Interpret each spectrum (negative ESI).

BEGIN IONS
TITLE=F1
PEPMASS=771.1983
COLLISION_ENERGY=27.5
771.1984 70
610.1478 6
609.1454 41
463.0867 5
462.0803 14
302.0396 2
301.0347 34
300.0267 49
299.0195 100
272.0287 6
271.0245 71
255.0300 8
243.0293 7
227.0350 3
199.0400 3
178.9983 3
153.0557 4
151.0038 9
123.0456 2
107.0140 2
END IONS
Tentatively Quercetin 3-galactoside-7-neohesperidoside, CC1OC(OC2C(Oc3cc(O)c4c(=O)c(OC5OC(CO)C(O)C(O)C5O)c(-c5ccc(O)c(O)c5)oc4c3)OC(CO)C(O)C2O)C(O)C(O)C1O or a related isomer (C33H40O21, [M-H]-). Likely class: Flavonoids. Confidence 0.53.
Ranked candidates for C33H40O21 [M-H]-: 20% CC1OC(Oc2c(-c3ccc(O)c(O)c3)oc3cc(OC4OC(CO)C(O)C(O)C4O)cc(O)c3c2=O)C(OC2OC(CO)C(O)C(O)C2O)C(O)C1O; 15% CC1OC(OC2C(Oc3c(-c4ccc(O)c(O)c4)oc4cc(OC5OC(CO)C(O)C(O)C5O)cc(O)c4c3=O)OC(CO)C(O)C2O)C(O)C(O)C1O; 13% Quercetin 3-galactoside-7-neohesperidoside, CC1OC(OC2C(Oc3cc(O)c4c(=O)c(OC5OC(CO)C(O)C(O)C5O)c(-c5ccc(O)c(O)c5)oc4c3)OC(CO)C(O)C2O)C(O)C(O)C1O; 12% quercetin 3-rutinoside-7-galactoside, CC1OC(OCC2OC(Oc3c(-c4ccc(O)c(O)c4)oc4cc(OC5OC(CO)C(O)C(O)C5O)cc(O)c4c3=O)C(O)C(O)C2O)C(O)C(O)C1O; 40% not listed
Annotated peaks: 462.0803: C21H18O12-•; 609.1454: C27H29O16-; 771.1984: C33H39O21- (precursor)

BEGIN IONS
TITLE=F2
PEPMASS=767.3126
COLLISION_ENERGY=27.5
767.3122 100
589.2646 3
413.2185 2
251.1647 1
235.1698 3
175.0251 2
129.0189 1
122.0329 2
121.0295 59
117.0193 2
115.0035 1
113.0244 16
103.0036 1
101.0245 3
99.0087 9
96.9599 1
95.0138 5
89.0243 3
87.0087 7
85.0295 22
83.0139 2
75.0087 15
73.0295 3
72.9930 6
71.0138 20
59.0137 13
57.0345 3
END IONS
Tentative composition C37H51O17-. Confidence 0.78.
Annotated peaks: 57.0345: C3H5O-; 59.0137: C2H3O2-; 71.0138: C3H3O2-; 72.9930: C2HO3-; 73.0295: C3H5O2-; 75.0087: C2H3O3-; 85.0295: C4H5O2-; 87.0087: C3H3O3-; 89.0243: C3H5O3-; 95.0138: C5H3O2-; 99.0087: C4H3O3-; 101.0245: C4H5O3-; 113.0244: C5H5O3-; 121.0295: C7H5O2-; 767.3122: C37H51O17- (precursor)

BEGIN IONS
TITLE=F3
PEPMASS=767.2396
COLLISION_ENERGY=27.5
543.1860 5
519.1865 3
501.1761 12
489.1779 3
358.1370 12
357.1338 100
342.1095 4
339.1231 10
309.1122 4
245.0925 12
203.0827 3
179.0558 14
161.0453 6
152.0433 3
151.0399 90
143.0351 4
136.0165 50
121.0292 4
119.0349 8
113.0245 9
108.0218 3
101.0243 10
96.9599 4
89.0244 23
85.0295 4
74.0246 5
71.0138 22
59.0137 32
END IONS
C35H43O19-; most likely C35H44O19 as [M-H]-. No structure assigned. Likely class: Lignan glycosides. Confidence 0.96.
Annotated peaks: 59.0137: C2H3O2-; 71.0138: C3H3O2-; 85.0295: C4H5O2-; 89.0244: C3H5O3-; 101.0243: C4H5O3-; 113.0245: C5H5O3-; 119.0349: C4H7O4-; 136.0165: C7H4O3-•; 143.0351: C6H7O4-; 151.0399: C8H7O3-; 161.0453: C6H9O5-; 179.0558: C6H11O6-; 501.1761: C26H29O10-

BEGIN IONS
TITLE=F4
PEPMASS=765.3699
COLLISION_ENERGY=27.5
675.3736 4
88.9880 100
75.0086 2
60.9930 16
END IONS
Tentative composition C39H57O15-. Confidence 0.81.
Annotated peaks: 60.9930: CHO3-; 88.9880: C2HO4-

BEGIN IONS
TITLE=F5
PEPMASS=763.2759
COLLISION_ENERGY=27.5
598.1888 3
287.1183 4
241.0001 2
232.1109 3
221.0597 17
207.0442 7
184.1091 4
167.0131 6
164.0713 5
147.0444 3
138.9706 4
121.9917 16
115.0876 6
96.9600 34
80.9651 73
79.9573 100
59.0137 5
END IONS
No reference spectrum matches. No confident formula. By mass alone: 115.0876 C5H11N2O-, 59.0137 C2H3O2-.

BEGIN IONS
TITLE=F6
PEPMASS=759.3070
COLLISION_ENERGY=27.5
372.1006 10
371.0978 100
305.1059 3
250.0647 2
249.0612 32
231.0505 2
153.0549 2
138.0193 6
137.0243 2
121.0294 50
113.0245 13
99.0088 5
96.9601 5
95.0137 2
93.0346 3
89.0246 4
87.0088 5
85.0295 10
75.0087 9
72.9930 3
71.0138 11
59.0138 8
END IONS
Tentative composition C35H51O18-. Confidence 0.81.
Annotated peaks: 59.0138: C2H3O2-; 71.0138: C3H3O2-; 75.0087: C2H3O3-; 85.0295: C4H5O2-; 87.0088: C3H3O3-; 99.0088: C4H3O3-; 113.0245: C5H5O3-; 121.0294: C7H5O2-; 249.0612: C9H13O8-

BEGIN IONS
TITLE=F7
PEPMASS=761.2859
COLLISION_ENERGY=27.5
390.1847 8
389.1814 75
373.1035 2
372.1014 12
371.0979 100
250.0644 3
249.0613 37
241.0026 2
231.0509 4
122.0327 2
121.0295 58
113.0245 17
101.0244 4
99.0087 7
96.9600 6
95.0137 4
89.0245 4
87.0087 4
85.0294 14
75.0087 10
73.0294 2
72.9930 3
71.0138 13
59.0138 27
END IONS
Tentative composition C34H49O19-. Confidence 0.76.
Annotated peaks: 59.0138: C2H3O2-; 71.0138: C3H3O2-; 75.0087: C2H3O3-; 85.0294: C4H5O2-; 89.0245: C3H5O3-; 99.0087: C4H3O3-; 113.0245: C5H5O3-; 121.0295: C7H5O2-; 231.0509: C9H11O7-; 249.0613: C9H13O8-; 371.0979: C16H19O10-; 389.1814: C18H29O9-

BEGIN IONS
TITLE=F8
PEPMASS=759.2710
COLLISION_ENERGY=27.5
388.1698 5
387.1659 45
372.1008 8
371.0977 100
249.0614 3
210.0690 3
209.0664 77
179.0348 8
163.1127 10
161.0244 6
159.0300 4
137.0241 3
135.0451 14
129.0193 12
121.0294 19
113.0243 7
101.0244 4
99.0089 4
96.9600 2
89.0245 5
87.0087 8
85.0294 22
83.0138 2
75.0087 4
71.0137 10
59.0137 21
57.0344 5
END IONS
Tentative composition C34H47O19-. Confidence 0.80.
Annotated peaks: 57.0344: C3H5O-; 59.0137: C2H3O2-; 71.0137: C3H3O2-; 85.0294: C4H5O2-; 87.0087: C3H3O3-; 89.0245: C3H5O3-; 113.0243: C5H5O3-; 121.0294: C7H5O2-; 129.0193: C5H5O4-; 135.0451: C8H7O2-; 161.0244: C9H5O3-; 163.1127: C11H15O-; 179.0348: C9H7O4-; 209.0664: C7H13O7-; 387.1659: C18H27O9-

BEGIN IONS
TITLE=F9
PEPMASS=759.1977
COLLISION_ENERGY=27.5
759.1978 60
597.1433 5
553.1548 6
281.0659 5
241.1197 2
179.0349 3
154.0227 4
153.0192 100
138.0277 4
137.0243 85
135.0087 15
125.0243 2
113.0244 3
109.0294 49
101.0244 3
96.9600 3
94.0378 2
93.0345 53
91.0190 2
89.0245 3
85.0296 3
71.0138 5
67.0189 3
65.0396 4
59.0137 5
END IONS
Tentative composition C32H39O21-. Confidence 0.56.
Annotated peaks: 59.0137: C2H3O2-; 71.0138: C3H3O2-; 93.0345: C6H5O-; 109.0294: C6H5O2-; 137.0243: C7H5O3-; 153.0192: C7H5O4-; 759.1978: C32H39O21- (precursor)

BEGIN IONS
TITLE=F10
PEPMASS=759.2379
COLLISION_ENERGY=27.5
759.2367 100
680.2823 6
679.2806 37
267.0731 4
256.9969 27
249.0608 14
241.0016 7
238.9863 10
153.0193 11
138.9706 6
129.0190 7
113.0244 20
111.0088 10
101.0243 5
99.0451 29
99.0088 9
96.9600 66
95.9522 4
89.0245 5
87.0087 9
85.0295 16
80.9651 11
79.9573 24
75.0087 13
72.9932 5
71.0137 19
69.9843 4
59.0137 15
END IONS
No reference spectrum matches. No confident formula. Precursor loses SO3 to 679.2806. By mass alone: 113.0244 C5H5O3-, 111.0088 C5H3O3-, 101.0243 C4H5O3-, 99.0451 C5H7O2-, 99.0088 C4H3O3-, 89.0245 C3H5O3-, 87.0087 C3H3O3-, 85.0295 C4H5O2-, 75.0087 C2H3O3-, 72.9932 C2HO3-, 71.0137 C3H3O2-, 59.0137 C2H3O2-. Possible markers: 113.0244 (hexuronic acid or hexose fragment).

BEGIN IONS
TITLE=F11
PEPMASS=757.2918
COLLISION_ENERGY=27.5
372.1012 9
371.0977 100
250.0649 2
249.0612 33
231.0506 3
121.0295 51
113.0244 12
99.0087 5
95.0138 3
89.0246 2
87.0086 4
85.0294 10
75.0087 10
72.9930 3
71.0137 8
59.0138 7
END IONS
Tentative composition C35H49O18-. Confidence 0.64.
Annotated peaks: 59.0138: C2H3O2-; 71.0137: C3H3O2-; 75.0087: C2H3O3-; 85.0294: C4H5O2-; 99.0087: C4H3O3-; 113.0244: C5H5O3-; 121.0295: C7H5O2-; 249.0612: C9H13O8-

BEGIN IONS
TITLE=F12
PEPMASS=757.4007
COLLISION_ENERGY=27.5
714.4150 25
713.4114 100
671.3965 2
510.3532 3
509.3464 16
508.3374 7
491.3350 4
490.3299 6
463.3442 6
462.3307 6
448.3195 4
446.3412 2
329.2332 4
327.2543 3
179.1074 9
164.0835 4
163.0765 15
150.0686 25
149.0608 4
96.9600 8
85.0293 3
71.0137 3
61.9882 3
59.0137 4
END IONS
Tentative composition C38H61O15-. Confidence 0.68.
Annotated peaks: 150.0686: C9H10O2-•; 163.0765: C10H11O2-; 179.1074: C11H15O2-; 329.2332: C18H33O5-; 463.3442: C28H47O5-; 713.4114: C37H61O13- (loss of CO2)

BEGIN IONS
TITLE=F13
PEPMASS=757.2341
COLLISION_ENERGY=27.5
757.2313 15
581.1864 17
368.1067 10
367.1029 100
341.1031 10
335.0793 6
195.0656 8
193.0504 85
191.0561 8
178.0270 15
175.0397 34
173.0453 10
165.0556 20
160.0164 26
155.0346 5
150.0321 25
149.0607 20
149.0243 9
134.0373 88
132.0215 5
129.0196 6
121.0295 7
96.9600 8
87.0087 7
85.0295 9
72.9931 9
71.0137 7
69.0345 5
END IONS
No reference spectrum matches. No confident formula. By mass alone: 149.0243 C8H5O3-, 129.0196 C5H5O4-, 87.0087 C3H3O3-, 85.0295 C4H5O2-, 72.9931 C2HO3-, 71.0137 C3H3O2-.

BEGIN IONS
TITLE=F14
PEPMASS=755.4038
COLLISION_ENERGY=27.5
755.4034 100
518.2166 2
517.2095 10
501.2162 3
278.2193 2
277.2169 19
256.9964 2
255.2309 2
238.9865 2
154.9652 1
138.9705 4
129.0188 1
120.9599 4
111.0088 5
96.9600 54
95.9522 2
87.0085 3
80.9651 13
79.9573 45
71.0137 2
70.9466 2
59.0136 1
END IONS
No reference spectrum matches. No confident formula. By mass alone: 111.0088 C5H3O3-, 87.0085 C3H3O3-.

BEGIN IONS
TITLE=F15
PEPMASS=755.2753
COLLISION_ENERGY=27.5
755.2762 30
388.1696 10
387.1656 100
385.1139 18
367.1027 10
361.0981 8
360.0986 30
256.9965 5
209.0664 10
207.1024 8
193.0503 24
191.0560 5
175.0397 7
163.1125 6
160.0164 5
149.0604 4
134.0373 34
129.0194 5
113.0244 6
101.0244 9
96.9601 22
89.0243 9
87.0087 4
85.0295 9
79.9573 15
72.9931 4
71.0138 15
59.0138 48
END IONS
C35H47O18-; most likely C35H48O18 as [M-H]-. No structure assigned. Confidence 0.78.
Annotated peaks: 59.0138: C2H3O2-; 71.0138: C3H3O2-; 85.0295: C4H5O2-; 87.0087: C3H3O3-; 89.0243: C3H5O3-; 101.0244: C4H5O3-; 113.0244: C5H5O3-; 129.0194: C5H5O4-; 134.0373: C8H6O2-•; 149.0604: C9H9O2-; 163.1125: C11H15O-; 175.0397: C10H7O3-; 191.0560: C7H11O6-; 193.0503: C10H9O4-; 207.1024: C12H15O3-; 209.0664: C7H13O7-; 385.1139: C17H21O10-; 387.1656: C18H27O9-; 755.2762: C35H47O18- (precursor)

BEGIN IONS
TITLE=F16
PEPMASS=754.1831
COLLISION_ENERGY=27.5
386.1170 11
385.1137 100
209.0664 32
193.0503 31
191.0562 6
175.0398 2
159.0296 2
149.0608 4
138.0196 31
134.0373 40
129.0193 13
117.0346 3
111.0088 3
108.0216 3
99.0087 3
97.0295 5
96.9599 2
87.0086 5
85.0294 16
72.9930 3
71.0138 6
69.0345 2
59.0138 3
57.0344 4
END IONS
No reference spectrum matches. No confident formula. By mass alone: 138.0196 C6H4NO3-, 85.0294 C4H5O2-, 71.0138 C3H3O2-.

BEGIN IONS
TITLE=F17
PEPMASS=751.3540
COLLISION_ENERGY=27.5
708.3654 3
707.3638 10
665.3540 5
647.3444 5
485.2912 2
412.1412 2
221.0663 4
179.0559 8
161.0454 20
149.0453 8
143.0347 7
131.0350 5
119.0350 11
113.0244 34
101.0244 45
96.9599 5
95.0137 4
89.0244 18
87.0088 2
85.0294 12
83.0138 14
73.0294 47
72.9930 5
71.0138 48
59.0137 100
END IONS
Tentative composition C38H55O15-. Confidence 0.75.
Annotated peaks: 59.0137: C2H3O2-; 71.0138: C3H3O2-; 72.9930: C2HO3-; 73.0294: C3H5O2-; 83.0138: C4H3O2-; 85.0294: C4H5O2-; 89.0244: C3H5O3-; 101.0244: C4H5O3-; 113.0244: C5H5O3-; 119.0350: C4H7O4-; 131.0350: C5H7O4-; 143.0347: C6H7O4-; 149.0453: C5H9O5-; 161.0454: C6H9O5-; 179.0559: C6H11O6-; 221.0663: C8H13O7-; 647.3444: C35H51O11-; 665.3540: C35H53O12- (loss of C3H2O3)

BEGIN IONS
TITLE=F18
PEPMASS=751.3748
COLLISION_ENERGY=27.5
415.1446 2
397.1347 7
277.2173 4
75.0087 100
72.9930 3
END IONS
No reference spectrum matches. Ranked ion formulas (unconfirmed): C48H51N2O6- (100% of fragment height). By mass alone: 75.0087 C2H3O3-.

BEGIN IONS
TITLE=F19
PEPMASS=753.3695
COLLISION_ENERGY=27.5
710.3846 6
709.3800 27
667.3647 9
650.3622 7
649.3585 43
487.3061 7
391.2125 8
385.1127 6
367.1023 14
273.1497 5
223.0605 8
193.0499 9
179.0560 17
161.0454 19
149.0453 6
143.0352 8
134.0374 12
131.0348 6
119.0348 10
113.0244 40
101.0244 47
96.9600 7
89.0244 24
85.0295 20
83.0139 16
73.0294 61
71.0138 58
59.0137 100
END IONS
Tentative composition C38H57O15-. Confidence 0.79.
Ranked candidates for C38H58O15 [M-H]-: 14% COC1C(O)C(C)OC(OC2C(CO)OC(OC3CC4CCC5C(CCC6(C)C(C7=CC(=O)OC7)CCC56O)C4(C)C(OC(C)=O)C3)C(O)C2O)C1O; 86% not listed
Annotated peaks: 59.0137: C2H3O2-; 71.0138: C3H3O2-; 73.0294: C3H5O2-; 83.0139: C4H3O2-; 85.0295: C4H5O2-; 89.0244: C3H5O3-; 101.0244: C4H5O3-; 113.0244: C5H5O3-; 119.0348: C4H7O4-; 131.0348: C5H7O4-; 134.0374: C8H6O2-•; 143.0352: C6H7O4-; 149.0453: C5H9O5-; 161.0454: C6H9O5-; 179.0560: C6H11O6-; 273.1497: C17H21O3-; 391.2125: C22H31O6-; 487.3061: C29H43O6-; 649.3585: C35H53O11-; 709.3800: C37H57O13- (loss of CO2)

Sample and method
Study organism: Bassia scoparia
Instrument: Q Exactive
Title: Reference metabolome of Bassia scoparia, several tissues, redundant spectra removed
